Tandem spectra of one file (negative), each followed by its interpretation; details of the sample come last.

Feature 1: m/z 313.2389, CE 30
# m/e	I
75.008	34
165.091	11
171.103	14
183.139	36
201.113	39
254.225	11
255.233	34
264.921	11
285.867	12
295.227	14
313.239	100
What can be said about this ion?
Likely the lipid FA 18:1;O2 (C18H34O4, [M-H]-). Confidence 0.75. Retention time: 16.1 min.
Fragment ions: m/z 75.008 C2H3O3-; m/z 165.091 C10H13O2- (C8H20O2 lost); m/z 171.103 C9H15O3- (C9H18O lost); m/z 183.139 C11H19O2- (C7H14O2 lost); m/z 201.113 C10H17O4- (C8H16 lost); m/z 255.233 C16H31O2- (C2H2O2 lost); m/z 295.227 C18H31O3- (H2O lost); m/z 313.239 C18H33O4- precursor

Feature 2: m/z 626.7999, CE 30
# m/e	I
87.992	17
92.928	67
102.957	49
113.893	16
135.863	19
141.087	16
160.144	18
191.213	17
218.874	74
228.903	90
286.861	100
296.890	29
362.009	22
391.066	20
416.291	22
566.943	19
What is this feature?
Likely inorganic or metal-containing ion. Confidence 0.80. Retention time: 16.1 min.

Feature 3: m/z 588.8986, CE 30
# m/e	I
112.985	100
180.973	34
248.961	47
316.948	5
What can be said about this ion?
Likely inorganic or metal-containing ion. Confidence 0.80. Retention time: 16.1 min.

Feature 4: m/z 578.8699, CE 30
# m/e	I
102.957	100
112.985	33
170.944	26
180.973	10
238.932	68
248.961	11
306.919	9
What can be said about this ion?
Likely inorganic or metal-containing ion. Confidence 0.80. Retention time: 16.1 min.

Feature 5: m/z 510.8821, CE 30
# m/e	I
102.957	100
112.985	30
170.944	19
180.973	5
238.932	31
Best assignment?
Likely inorganic or metal-containing ion. Confidence 0.80. Retention time: 16.1 min.

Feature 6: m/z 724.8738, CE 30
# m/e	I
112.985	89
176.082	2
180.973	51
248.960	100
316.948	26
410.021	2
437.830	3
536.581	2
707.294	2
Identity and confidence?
Probably not a sample metabolite as such: salt cluster ion, C11H7O18F6Na8-. Confidence 0.87. Retention time: 16.1 min.

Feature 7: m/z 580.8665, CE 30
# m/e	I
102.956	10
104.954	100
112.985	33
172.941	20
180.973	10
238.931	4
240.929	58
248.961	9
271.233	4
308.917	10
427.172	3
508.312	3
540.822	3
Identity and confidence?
Likely inorganic or metal-containing ion. Confidence 0.80. Retention time: 16.1 min.

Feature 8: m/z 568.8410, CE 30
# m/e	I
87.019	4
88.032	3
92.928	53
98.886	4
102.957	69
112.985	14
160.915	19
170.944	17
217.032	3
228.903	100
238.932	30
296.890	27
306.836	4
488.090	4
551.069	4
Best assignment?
Likely inorganic or metal-containing ion. Confidence 0.80. Retention time: 16.1 min.

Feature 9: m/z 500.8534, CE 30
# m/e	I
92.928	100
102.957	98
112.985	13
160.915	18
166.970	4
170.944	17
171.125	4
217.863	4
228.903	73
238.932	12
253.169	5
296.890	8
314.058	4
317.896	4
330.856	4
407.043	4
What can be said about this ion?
Likely inorganic or metal-containing ion. Confidence 0.80. Retention time: 16.1 min.

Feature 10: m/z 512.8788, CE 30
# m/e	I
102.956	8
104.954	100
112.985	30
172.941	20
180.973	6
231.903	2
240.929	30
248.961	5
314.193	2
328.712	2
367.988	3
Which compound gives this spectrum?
Likely inorganic or metal-containing ion. Confidence 0.80. Retention time: 16.1 min.

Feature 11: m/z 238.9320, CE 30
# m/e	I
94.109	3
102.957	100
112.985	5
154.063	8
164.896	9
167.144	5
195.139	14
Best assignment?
Likely inorganic or metal-containing ion. This scan alone may not settle the call. Confidence 0.78. Retention time: 16.1 min.

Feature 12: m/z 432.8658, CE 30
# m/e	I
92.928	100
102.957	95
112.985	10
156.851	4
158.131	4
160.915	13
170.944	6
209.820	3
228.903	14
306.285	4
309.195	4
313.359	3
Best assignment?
Likely inorganic or metal-containing ion. Confidence 0.80. Retention time: 16.1 min.

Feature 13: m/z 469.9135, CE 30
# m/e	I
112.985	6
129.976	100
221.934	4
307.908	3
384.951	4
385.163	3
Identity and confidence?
Probably not a sample metabolite as such: salt cluster ion, C6H6NO15Na6-. Confidence 0.74. Retention time: 16.1 min.

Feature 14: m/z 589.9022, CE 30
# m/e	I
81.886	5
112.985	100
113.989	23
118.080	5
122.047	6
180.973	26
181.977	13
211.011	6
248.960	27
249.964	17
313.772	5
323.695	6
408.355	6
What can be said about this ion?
Likely inorganic or metal-containing ion. Confidence 0.80. Retention time: 16.1 min.

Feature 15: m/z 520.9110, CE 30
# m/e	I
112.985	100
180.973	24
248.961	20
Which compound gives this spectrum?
Likely inorganic or metal-containing ion. Confidence 0.80. Retention time: 16.1 min.

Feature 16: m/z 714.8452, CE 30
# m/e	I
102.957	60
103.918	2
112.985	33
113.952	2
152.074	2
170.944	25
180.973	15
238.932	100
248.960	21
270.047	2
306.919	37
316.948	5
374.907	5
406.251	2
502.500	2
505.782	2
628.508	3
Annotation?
Probably not a sample metabolite as such: salt cluster ion, C10H10O20ClNa10-. Confidence 0.77. Retention time: 16.1 min.

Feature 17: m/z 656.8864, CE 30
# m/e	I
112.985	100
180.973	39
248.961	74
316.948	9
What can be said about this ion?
Likely inorganic or metal-containing ion. Confidence 0.80. Retention time: 16.1 min.

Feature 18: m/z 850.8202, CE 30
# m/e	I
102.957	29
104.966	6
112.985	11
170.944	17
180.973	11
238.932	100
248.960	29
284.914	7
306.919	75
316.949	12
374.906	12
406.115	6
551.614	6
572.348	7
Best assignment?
Probably not a sample metabolite as such: salt cluster ion, C12H12O24ClNa12-. Confidence 0.87. Retention time: 16.2 min.

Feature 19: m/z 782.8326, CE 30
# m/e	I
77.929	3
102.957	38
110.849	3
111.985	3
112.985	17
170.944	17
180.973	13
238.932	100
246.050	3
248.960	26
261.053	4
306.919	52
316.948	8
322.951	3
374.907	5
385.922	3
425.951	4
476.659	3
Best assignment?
Probably not a sample metabolite as such: salt cluster ion, C11H11O22ClNa11-. Confidence 0.92. Retention time: 16.2 min.

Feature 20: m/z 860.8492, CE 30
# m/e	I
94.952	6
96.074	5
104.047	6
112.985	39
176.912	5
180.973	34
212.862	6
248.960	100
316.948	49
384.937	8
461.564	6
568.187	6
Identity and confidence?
Probably not a sample metabolite as such: salt cluster ion, C13H9O22F6Na10-. Confidence 0.63. Retention time: 16.2 min.

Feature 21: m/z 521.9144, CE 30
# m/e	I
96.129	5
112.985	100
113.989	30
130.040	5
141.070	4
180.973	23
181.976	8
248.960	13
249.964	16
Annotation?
Likely inorganic or metal-containing ion. Confidence 0.80. Retention time: 16.2 min.

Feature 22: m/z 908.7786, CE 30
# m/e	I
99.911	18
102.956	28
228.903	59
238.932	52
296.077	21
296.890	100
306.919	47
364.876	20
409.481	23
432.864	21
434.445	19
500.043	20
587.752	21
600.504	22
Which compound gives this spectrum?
Probably not a sample metabolite as such: salt cluster ion, C12H12O24Cl2Na13-. Confidence 0.83. Retention time: 16.2 min.

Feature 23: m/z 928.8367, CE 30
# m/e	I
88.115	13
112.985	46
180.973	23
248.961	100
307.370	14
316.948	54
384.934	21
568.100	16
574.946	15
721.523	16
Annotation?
Probably not a sample metabolite as such: salt cluster ion, C14H10O24F6Na11-. Confidence 0.85. Retention time: 16.2 min.

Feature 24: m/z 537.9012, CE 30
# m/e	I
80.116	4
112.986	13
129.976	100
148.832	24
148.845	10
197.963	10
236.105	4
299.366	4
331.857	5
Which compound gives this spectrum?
Likely inorganic or metal-containing ion. Confidence 0.80. Retention time: 16.2 min.

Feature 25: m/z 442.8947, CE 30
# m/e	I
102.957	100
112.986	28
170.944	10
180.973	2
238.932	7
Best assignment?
Likely inorganic or metal-containing ion. Confidence 0.80. Retention time: 16.2 min.

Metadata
Species: Helicoverpa armigera
MS platform: Thermo Fusion Tribrid Orbitrap
Study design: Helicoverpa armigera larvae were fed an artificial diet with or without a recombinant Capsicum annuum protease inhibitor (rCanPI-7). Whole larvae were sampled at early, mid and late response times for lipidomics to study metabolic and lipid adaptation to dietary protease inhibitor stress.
This injection: material: whole larvae; medium: artificial diet; method: negative mode; treatment: artificial diet (control); time: mid response (12-24 h)
Project: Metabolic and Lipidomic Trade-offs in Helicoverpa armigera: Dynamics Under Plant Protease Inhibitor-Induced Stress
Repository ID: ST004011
